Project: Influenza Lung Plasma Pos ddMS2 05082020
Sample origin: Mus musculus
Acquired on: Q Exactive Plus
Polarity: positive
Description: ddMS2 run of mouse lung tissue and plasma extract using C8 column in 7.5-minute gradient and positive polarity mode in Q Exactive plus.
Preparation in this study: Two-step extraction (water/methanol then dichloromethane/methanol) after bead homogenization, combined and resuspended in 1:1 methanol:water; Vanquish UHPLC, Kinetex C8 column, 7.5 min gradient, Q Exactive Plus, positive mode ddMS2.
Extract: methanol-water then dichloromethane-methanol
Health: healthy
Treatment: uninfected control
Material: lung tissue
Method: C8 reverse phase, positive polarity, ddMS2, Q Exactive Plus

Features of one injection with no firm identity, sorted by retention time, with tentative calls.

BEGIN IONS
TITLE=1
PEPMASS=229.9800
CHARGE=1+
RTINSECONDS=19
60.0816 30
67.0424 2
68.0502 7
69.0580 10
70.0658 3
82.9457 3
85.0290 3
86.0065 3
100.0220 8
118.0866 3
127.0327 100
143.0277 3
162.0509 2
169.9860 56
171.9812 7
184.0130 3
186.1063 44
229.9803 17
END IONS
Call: No formula scored well. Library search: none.

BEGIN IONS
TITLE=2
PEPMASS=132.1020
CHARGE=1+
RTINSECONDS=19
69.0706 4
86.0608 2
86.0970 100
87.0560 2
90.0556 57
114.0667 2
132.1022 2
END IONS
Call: [M+H]+ of C6H13NO2; a weak lead is Leucine, CC(C)CC(N)C(=O)O or something close to it.
Assigned peaks: 132.1022: C6H14NO2+ (precursor); 90.0556: C3H8NO2+ loss of C3H6; 86.0970: C5H12N+ loss of CH2O2; 69.0706: C5H9+ loss of CH5NO2
Ranked candidates for C6H13NO2 [M+H]+: 0.55 Leucine, CC(C)CC(N)C(=O)O; 0.06 Isoleucine, CCC(C)C(N)C(=O)O; 0.39 none of these

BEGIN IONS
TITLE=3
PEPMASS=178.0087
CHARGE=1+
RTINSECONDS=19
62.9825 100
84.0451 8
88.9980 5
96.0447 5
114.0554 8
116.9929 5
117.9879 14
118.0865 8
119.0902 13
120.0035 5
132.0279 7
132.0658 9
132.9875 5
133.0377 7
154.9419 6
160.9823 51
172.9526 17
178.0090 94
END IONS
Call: Reads as inorganic or metal-containing ion. This scan alone may not settle the call.

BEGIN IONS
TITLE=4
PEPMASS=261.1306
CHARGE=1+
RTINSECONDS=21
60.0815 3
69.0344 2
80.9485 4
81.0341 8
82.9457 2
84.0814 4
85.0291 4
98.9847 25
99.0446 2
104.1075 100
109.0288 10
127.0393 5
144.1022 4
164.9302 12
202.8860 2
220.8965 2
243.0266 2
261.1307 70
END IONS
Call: Reads as inorganic or metal-containing ion. This scan alone may not settle the call.

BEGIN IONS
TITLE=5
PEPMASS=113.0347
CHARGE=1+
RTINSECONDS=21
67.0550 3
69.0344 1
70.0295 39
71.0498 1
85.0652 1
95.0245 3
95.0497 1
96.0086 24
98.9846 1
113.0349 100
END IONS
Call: Likely Uracil, O=c1cc[nH]c(=O)[nH]1 (C4H4N2O2, [M+H]+). Likely class: Diazines.
Assigned peaks: 113.0349: C4H5N2O2+ (precursor); 96.0086: C4H2NO2+ loss of NH3; 95.0245: C4H3N2O+ loss of H2O; 70.0295: C3H4NO+ loss of HNCO
Ranked candidates for C4H4N2O2 [M+H]+: 0.80 Uracil, O=c1cc[nH]c(=O)[nH]1; 0.20 none of these

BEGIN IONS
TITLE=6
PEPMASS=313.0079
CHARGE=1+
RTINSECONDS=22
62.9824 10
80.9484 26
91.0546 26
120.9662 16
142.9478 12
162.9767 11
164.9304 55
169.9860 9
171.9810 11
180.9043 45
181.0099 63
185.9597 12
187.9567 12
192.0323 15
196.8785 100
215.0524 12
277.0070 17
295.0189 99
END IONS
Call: Reads as iron adduct ion (FeC14H13N2OS+).

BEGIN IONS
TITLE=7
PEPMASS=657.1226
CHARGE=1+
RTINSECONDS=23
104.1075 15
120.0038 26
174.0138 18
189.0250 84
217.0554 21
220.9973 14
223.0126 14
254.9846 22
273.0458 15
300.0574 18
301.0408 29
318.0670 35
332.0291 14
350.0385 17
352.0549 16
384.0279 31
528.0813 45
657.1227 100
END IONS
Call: Fragments with one fitting formula: 104.1075 C5H14NO+. Commonly read as 104.1075 (choline), though other structures fit. Candidate ion formulas, none certain: C26H29N2O16S+, score 0.20. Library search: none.

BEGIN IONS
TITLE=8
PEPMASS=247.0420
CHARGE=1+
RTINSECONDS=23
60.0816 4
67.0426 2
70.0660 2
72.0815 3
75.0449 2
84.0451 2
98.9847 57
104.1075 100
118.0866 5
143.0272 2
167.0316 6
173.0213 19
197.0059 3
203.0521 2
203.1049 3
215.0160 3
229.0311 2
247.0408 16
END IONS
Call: Ion formula probably C7H12NaO8+. Much of the strong signal is not assigned to this ion.

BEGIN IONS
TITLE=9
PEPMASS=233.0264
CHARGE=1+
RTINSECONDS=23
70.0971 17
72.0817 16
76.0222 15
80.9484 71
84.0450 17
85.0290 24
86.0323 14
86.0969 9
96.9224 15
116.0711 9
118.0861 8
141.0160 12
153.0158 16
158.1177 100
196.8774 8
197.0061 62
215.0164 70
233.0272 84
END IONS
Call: Ion C6H10NaO8+, likely [M+Na]+ of C6H10O8; structure open.

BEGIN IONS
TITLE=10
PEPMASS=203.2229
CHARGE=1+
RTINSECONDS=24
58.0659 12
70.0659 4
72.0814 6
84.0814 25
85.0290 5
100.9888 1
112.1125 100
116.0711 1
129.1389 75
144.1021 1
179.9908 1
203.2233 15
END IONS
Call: Composition C10H27N4+; not identified further.
Assigned peaks: 203.2233: C10H27N4+ (precursor); 129.1389: C7H17N2+ loss of C3H10N2; 84.0814: C5H10N+; 72.0814: C4H10N+; 70.0659: C4H8N+; 58.0659: C3H8N+

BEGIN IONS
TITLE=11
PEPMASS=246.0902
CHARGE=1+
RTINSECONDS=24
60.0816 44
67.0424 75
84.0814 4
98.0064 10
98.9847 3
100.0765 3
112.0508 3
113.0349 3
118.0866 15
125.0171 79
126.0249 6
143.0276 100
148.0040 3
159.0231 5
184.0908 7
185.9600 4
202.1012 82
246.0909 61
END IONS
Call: [M]+ of C9H16N3O3S; a weak lead is C[N+](C)(C)C(Cc1cnc(SO)[nH]1)C(=O)O or something close to it. Likely class: Carboxylic acids and derivatives.
Assigned peaks: 246.0909: C9H16N3O3S+ (precursor); 202.1012: C8H16N3OS+ loss of CO2; 184.0908: C8H14N3S+ loss of CH2O3; 159.0231: C5H7N2O2S+ loss of C4H9NO; 143.0276: C5H7N2OS+; 125.0171: C5H5N2S+; 118.0866: C5H12NO2+; 98.0064: C4H4NS+; 60.0816: C3H10N+
Ranked candidates: 0.27 C[N+](C)(C)C(C(=O)[O-])C(O)c1c[nH]c(=S)[nH]1 as [M+H]+; 0.21 C[N+](C)(C)C(Cc1cnc(SO)[nH]1)C(=O)O as [M]+; 0.52 none of these

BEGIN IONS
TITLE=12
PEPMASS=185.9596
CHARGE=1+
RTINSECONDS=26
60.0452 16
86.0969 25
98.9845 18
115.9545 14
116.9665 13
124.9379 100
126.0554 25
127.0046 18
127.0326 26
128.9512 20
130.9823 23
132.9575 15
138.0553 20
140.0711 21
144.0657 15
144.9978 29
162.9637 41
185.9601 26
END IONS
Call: Reads as inorganic or metal-containing ion. This scan alone may not settle the call.

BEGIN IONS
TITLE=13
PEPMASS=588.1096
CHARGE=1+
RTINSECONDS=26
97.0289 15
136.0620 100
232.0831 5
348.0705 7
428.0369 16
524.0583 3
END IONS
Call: [M+H]+ of C17H27N5O14P2; probably CCOC1OC(COP(=O)(O)OP(=O)(O)OCC2OC(n3cnc4c(N)ncnc43)C(O)C2O)C(O)C1O or a near isomer.
Assigned peaks: 136.0620: C5H6N5+; 97.0289: C5H5O2+
Ranked candidates for C17H27N5O14P2 [M+H]+: 0.70 CCOC1OC(COP(=O)(O)OP(=O)(O)OCC2OC(n3cnc4c(N)ncnc43)C(O)C2O)C(O)C1O; 0.30 none of these

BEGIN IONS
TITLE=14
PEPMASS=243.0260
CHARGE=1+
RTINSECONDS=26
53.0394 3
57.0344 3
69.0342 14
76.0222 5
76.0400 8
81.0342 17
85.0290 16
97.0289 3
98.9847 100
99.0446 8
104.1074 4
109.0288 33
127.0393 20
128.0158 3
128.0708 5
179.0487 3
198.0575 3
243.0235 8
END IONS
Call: [M+H-H2O]+ of C6H13O9P; a weak lead is Glucose 6-phosphate, O=P(O)(O)OCC1OC(O)C(O)C(O)C1O or something close to it.
Assigned peaks: 127.0393: C6H7O3+; 109.0288: C6H5O2+; 99.0446: C5H7O2+; 98.9847: H4O4P+; 85.0290: C4H5O2+; 81.0342: C5H5O+; 69.0342: C4H5O+
Ranked candidates: 0.13 Glucose 6-phosphate, O=P(O)(O)OCC1OC(O)C(O)C(O)C1O as [M+H-H2O]+; 0.05 O=P1(O)OCC2OC(O)C(O)C(O)C2O1 as [M+H]+; 0.82 none of these

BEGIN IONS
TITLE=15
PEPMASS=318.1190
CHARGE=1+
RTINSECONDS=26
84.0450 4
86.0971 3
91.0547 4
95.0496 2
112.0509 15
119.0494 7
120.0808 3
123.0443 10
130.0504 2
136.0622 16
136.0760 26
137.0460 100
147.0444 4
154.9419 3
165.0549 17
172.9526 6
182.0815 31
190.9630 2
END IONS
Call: Ion formula probably C13H20NO8+. Possibly formed in the source.
Assigned peaks: 182.0815: C9H12NO3+; 165.0549: C9H9O3+; 137.0460: C4H9O5+; 136.0760: C8H10NO+; 123.0443: C7H7O2+; 119.0494: C8H7O+; 91.0547: C7H7+
